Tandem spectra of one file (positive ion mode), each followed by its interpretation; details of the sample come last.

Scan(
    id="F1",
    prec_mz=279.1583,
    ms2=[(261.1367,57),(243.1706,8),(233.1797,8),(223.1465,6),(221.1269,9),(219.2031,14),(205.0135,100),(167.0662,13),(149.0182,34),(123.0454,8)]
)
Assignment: Ion formula C16H23O4+; adduct and structure open. This scan alone may not settle the call. Some main peaks are unassigned, so the spectrum may be mixed. Elutes at 80.3 min.

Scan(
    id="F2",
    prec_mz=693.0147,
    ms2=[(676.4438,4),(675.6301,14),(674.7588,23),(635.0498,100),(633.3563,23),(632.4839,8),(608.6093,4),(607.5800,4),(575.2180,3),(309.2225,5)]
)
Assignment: Likely inorganic or metal-containing ion. This scan alone may not settle the call. (p = 0.78). Elutes at 80.3 min.

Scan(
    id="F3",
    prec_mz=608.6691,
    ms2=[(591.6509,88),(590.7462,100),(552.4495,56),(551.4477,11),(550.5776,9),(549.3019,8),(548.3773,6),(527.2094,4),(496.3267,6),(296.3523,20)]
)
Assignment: Likely inorganic or metal-containing ion. (p = 0.80). Elutes at 79.7 min.

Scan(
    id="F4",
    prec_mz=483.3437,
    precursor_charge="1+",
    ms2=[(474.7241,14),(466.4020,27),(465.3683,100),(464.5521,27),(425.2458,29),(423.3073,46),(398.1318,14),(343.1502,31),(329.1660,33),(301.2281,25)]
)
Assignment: Ion formula probably C29H48NaO4+. This scan alone may not settle the call. Elutes at 80.1 min.

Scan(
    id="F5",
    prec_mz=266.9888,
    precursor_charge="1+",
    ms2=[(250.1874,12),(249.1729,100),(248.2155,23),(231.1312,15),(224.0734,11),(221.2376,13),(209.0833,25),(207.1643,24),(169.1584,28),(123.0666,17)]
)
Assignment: Likely inorganic or metal-containing ion. This scan alone may not settle the call. (p = 0.78). Elutes at 80.0 min.

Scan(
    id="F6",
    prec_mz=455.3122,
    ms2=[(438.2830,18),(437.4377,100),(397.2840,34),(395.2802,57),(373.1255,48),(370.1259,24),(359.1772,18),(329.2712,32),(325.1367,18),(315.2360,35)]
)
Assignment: Ion formula probably C27H44NaO4+. This ion alone may not settle the call. Elutes at 80.3 min.

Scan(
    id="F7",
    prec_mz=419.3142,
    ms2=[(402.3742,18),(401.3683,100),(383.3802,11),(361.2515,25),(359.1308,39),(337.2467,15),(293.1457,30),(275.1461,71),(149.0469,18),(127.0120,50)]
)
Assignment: Ion formula C26H43O4+; adduct and structure open. This scan alone may not settle the call. Some main peaks are unassigned, so the spectrum may be mixed. Elutes at 80.0 min.

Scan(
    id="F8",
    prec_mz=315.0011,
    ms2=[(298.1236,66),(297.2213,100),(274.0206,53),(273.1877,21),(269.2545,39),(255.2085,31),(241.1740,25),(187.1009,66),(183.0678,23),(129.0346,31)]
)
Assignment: Likely inorganic or metal-containing ion. This scan alone may not settle the call. (p = 0.78). Elutes at 80.2 min.

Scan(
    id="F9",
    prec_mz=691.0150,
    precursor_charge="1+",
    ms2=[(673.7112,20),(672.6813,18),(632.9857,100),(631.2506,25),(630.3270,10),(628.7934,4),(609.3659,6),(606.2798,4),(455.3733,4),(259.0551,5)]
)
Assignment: Likely inorganic or metal-containing ion. This scan alone may not settle the call. (p = 0.78). Elutes at 79.9 min.

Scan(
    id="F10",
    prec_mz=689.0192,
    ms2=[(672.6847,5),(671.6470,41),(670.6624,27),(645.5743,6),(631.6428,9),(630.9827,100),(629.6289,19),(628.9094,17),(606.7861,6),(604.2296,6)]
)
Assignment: Likely inorganic or metal-containing ion. (p = 0.65). Elutes at 80.3 min.

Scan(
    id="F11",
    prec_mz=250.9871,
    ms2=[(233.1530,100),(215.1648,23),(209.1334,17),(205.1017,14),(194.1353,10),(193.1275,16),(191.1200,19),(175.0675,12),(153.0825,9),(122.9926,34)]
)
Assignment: Likely inorganic or metal-containing ion. This scan alone may not settle the call. (p = 0.78). Elutes at 80.4 min.

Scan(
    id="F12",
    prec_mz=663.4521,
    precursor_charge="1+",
    ms2=[(663.4521,2,"C42H64O4P+ precursor"),(607.3909,19,"C38H56O4P+ loss of C4H8"),(551.3284,69,"C34H48O4P+ loss of C8H16"),(495.2659,100,"C30H40O4P+ loss of C12H24"),(439.2034,12,"C26H32O4P+")]
)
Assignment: [M+H]+ of C42H63O4P; best candidate, uncertain: Tris(2,4-di-tert-butylphenyl)phosphate, CC(C)(C)c1ccc(OP(=O)(Oc2ccc(C(C)(C)C)cc2C(C)(C)C)Oc2ccc(C(C)(C)C)cc2C(C)(C)C)c(C(C)(C)C)c1. (p = 0.54). Elutes at 79.8 min.
Chance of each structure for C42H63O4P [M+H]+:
  Tris(2,4-di-tert-butylphenyl)phosphate, CC(C)(C)c1ccc(OP(=O)(Oc2ccc(C(C)(C)C)cc2C(C)(C)C)Oc2ccc(C(C)(C)C)cc2C(C)(C)C)c(C(C)(C)C)c1 (0.54)
  tris(3,5-ditert-butylphenyl) phosphate, CC(C)(C)c1cc(OP(=O)(Oc2cc(C(C)(C)C)cc(C(C)(C)C)c2)Oc2cc(C(C)(C)C)cc(C(C)(C)C)c2)cc(C(C)(C)C)c1 (0.04)
  none of these (0.42)

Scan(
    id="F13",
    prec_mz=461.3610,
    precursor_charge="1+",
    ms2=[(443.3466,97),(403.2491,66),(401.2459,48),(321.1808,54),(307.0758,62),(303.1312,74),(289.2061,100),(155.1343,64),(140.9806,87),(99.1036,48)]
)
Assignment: Ion formula probably C29H49O4+. Some main peaks are unassigned, so the spectrum may be mixed. Elutes at 79.9 min.

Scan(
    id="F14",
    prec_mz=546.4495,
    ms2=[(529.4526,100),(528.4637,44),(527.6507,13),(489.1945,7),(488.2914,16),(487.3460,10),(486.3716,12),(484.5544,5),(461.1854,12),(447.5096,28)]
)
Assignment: Ion formula probably C34H60NO4+. This scan alone may not settle the call. Elutes at 80.2 min.

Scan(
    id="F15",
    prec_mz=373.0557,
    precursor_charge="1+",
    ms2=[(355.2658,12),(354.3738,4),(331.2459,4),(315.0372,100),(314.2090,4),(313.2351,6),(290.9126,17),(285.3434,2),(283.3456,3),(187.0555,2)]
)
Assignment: Likely inorganic or metal-containing ion. This scan alone may not settle the call. (p = 0.78). Elutes at 79.7 min.

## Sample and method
Organism: Homo sapiens
Mass spectrometer: LTQ Orbitrap Velos
Study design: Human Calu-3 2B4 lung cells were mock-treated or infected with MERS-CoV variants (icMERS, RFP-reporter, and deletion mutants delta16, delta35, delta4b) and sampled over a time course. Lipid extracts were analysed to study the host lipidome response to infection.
Method: lipidomics, positive mode
Time: 0 hours
Treatment: mock infection
Material: Calu-3 2B4 cells
Title: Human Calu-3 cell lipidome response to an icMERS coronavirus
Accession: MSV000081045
